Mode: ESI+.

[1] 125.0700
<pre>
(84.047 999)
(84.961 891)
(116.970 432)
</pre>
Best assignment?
Tentative composition C6H9N2O+. The call may need more than this one scan. tR 6.0 min.

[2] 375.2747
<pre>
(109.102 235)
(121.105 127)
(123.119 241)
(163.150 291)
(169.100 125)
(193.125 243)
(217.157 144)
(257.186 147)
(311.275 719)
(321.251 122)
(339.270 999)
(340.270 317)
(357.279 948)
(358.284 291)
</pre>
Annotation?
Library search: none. Formula: undetermined. By mass alone: 109.102 C8H13+. tR 7.9 min.

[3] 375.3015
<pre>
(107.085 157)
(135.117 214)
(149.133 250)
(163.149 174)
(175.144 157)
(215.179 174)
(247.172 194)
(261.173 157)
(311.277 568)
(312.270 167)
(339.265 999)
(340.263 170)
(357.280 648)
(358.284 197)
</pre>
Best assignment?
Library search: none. Formula: undetermined. Precursor loses H2O + NH3 to 340.263. By mass alone: 163.149 C12H19+, 149.133 C11H17+, 135.117 C10H15+, 107.085 C8H11+. tR 7.9 min.

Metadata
Acquired on: maXis
Study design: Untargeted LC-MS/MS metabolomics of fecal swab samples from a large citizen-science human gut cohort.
Run type: blank
Data set: AmericanGut3K dataset
Repository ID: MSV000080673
